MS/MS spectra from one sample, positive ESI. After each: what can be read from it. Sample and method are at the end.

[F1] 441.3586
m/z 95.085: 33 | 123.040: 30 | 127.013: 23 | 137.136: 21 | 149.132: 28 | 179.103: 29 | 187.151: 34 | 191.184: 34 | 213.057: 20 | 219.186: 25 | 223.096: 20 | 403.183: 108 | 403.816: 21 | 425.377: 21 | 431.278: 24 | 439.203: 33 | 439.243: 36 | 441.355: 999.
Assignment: Small ions: 149.132 C11H17+, 95.085 C7H11+. It comes off at 10.5 min.

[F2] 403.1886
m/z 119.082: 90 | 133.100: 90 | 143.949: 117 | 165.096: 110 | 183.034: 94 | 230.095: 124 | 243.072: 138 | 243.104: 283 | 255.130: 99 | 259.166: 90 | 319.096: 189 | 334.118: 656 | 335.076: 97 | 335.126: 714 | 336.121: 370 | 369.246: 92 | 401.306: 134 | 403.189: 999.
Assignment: Tentative composition C24H28NaO4+. It comes off at 10.5 min.

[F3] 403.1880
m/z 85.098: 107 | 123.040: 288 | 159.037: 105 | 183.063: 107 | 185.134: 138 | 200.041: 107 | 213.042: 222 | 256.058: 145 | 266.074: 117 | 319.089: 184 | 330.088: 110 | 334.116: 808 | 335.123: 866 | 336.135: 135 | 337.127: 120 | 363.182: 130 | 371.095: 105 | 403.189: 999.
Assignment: Tentative composition C24H28NaO4+. It comes off at 10.6 min.

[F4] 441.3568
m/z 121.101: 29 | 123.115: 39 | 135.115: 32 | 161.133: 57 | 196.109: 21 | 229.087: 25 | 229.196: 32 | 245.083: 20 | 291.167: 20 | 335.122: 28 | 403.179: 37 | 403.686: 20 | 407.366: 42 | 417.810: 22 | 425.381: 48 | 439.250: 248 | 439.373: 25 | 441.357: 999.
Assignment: Small ions: 161.133 C12H17+, 121.101 C9H13+. It comes off at 10.6 min.

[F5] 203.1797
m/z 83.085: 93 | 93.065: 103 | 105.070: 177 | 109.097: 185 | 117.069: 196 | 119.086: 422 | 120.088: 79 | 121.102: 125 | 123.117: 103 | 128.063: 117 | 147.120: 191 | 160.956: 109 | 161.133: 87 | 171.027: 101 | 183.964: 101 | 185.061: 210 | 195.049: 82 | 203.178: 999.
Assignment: Composition C15H23+; not identified further. It comes off at 10.6 min.

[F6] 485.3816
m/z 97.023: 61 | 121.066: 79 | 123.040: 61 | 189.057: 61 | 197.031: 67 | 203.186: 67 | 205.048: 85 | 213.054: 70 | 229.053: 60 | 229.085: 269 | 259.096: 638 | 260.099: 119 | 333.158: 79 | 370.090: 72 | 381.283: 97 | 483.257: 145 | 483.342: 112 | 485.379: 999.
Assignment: Tentative composition C26H54NaO6+. This ion alone may not settle the call. It comes off at 10.6 min.

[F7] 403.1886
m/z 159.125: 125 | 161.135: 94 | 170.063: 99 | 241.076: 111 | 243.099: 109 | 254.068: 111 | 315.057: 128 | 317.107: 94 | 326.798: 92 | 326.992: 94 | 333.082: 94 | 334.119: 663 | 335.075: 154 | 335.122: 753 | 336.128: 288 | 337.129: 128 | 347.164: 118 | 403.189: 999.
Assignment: Tentative composition C24H28NaO4+. This scan alone may not settle the call. It comes off at 10.6 min.

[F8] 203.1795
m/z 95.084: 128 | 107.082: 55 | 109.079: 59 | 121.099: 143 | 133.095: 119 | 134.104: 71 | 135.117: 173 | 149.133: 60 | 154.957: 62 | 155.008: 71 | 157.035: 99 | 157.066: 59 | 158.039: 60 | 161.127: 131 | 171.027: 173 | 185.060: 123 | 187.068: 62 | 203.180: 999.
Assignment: Tentative composition C15H23+. It comes off at 10.6 min.

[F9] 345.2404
m/z 81.030: 635 [C3H6NaO+] | 81.073: 159 | 84.957: 131 | 115.075: 96 [C6H11O2+] | 125.057: 629 [C5H10NaO2+] | 143.030: 100 | 164.142: 125 | 176.069: 121 | 181.086: 187 [C10H13O3+] | 183.103: 100 | 185.056: 125 | 227.083: 109 | 236.143: 118 | 243.175: 999 [C17H23O+] | 249.979: 100 | 290.095: 125 | 299.091: 118 | 323.227: 121.
Assignment: Tentative composition C20H34NaO3+. It comes off at 10.6 min.

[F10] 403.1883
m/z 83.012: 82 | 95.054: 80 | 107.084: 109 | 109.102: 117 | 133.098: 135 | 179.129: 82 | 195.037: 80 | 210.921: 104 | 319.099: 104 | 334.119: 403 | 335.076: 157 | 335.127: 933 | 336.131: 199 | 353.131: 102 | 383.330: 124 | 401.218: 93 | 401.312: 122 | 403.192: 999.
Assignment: Neutral losses: C5H8 to 335.127. It comes off at 10.6 min.

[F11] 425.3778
m/z 81.069: 411 [C6H9+] | 95.086: 383 [C7H11+] | 107.084: 342 | 109.100: 664 [C8H13+] | 121.102: 314 [C9H13+] | 123.115: 375 | 133.099: 203 | 135.116: 390 [C10H15+] | 137.132: 215 [C10H17+] | 149.131: 414 | 161.134: 205 | 163.151: 194 | 177.164: 360 [C13H21+] | 213.165: 251 | 219.210: 370 [C16H27+] | 245.190: 635 [C17H25O+] | 423.363: 686 | 425.379: 999 [precursor].
Assignment: Composition C30H49O+; not identified further. It comes off at 10.7 min.
Possible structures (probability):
  0.17 Lupenone, C=C(C)C1CCC2(C)CCC3(C)C(CCC4C5(C)CCC(=O)C(C)(C)C5CCC43C)C12 as [M+H]+
  0.13 Betulin, C=C(C)C1CCC2(CO)CCC3(C)C(CCC4C5(C)CCC(O)C(C)(C)C5CCC43C)C12 as [M+H-H2O]+
  0.07 Dipterocarpol, CC(C)=CCCC(C)(O)C1CCC2(C)C1CCC1C3(C)CCC(=O)C(C)(C)C3CCC12C as [M+H-H2O]+
  0.63 something else

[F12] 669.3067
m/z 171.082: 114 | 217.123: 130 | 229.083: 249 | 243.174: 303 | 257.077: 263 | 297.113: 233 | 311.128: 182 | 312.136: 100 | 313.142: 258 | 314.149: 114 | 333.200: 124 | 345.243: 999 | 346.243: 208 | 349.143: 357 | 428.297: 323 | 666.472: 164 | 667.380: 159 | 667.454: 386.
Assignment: Unassigned. It comes off at 10.7 min.

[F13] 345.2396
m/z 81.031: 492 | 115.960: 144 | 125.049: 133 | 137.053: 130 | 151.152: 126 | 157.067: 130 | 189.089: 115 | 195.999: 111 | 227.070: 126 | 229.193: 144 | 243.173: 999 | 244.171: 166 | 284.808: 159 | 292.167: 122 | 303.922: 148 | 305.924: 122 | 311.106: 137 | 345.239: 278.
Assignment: Tentative composition C20H34NaO3+. It comes off at 10.7 min.

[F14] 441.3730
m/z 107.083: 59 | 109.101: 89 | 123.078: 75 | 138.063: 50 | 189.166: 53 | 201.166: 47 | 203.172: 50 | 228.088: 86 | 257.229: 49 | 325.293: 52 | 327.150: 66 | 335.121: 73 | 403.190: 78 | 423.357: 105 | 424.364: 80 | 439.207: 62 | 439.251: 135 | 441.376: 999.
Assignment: Small ions: 109.101 C8H13+. It comes off at 10.7 min.

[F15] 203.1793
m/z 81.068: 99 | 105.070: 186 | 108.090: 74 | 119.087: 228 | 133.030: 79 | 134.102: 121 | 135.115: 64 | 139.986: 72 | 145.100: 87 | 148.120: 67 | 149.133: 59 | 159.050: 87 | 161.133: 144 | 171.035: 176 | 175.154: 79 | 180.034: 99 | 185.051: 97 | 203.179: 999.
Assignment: Tentative composition C15H23+. It comes off at 10.7 min.

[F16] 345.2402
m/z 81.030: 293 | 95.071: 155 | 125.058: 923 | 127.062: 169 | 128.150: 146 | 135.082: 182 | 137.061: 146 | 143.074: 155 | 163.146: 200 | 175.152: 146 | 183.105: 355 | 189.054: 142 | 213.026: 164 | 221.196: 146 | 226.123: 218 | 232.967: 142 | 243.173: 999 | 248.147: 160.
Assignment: Tentative composition C20H34NaO3+. It comes off at 10.7 min.

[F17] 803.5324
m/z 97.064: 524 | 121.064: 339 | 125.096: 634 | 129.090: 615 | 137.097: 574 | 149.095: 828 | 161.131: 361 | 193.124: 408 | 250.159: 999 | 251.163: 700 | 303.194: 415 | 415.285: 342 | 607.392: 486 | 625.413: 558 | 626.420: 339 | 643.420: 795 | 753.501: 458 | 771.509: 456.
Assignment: Neutral losses: CH4O to 771.509. Small ions: 125.096 C8H13O+. It comes off at 10.7 min.

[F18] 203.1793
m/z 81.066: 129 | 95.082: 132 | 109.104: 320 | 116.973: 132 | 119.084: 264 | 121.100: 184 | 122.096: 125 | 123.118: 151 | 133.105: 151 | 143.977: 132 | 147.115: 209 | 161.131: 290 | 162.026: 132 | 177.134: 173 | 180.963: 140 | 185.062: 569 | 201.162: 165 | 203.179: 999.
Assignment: Composition C15H23+; not identified further. Much of the strong signal is not assigned to this ion. It comes off at 10.7 min.

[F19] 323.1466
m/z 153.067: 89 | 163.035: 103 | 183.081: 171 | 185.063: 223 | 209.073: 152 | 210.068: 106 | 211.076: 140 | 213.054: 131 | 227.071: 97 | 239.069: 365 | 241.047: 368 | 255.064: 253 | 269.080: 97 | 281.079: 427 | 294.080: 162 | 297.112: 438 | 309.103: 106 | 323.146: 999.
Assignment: Not annotated. It comes off at 10.7 min.

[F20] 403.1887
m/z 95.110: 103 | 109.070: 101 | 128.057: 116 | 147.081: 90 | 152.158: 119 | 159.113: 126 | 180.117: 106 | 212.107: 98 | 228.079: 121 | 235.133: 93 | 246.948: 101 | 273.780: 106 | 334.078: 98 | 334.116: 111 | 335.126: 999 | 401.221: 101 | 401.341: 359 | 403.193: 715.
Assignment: Neutral losses: C5H8 to 335.126. Small ions: 159.113 C7H15N2O2+. It comes off at 10.8 min.

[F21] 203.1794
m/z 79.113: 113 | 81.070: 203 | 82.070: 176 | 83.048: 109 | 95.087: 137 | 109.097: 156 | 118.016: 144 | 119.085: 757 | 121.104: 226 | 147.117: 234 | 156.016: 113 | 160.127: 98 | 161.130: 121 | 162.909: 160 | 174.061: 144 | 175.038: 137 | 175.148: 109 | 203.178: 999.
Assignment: Neutral losses: C2H4 to 175.148, C4H8 to 147.117. Small ions: 147.117 C11H15+, 119.085 C9H11+, 81.070 C6H9+. It comes off at 10.8 min.

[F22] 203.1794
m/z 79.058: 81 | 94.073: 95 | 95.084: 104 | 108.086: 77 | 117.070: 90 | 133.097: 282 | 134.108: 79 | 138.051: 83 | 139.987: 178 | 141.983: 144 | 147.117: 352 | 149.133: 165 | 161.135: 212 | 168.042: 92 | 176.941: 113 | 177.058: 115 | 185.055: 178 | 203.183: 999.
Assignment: Neutral losses: C4H8 to 147.117. Small ions: 149.133 C11H17+, 147.117 C11H15+, 117.070 C9H9+. It comes off at 10.8 min.

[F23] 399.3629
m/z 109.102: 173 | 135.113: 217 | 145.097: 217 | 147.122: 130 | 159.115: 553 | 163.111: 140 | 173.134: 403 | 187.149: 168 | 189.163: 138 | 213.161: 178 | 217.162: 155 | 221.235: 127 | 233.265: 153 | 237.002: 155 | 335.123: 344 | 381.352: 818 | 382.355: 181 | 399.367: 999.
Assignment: Neutral losses: H2O to 381.352. Small ions: 145.097 C6H13N2O2+. It comes off at 10.8 min.

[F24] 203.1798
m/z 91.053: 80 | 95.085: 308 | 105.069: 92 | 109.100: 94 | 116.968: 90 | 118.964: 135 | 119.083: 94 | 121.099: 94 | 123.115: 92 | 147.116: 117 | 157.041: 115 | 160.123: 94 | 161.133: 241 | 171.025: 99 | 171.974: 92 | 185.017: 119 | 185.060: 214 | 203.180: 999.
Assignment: Composition C15H23+; not identified further. It comes off at 10.8 min.

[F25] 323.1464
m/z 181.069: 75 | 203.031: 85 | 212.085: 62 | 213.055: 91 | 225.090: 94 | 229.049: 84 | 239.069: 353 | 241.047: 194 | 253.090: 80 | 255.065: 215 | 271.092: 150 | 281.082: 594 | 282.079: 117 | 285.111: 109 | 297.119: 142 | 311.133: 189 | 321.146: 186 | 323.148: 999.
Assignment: Not annotated. It comes off at 10.8 min.

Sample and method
Species: Citrus sinensis
Instrument: maXis 4G
Preparation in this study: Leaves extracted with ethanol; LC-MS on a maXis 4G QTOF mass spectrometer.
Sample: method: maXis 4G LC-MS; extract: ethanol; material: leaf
Dataset: UCR citrus survivor study orchard samples 2018
Keywords: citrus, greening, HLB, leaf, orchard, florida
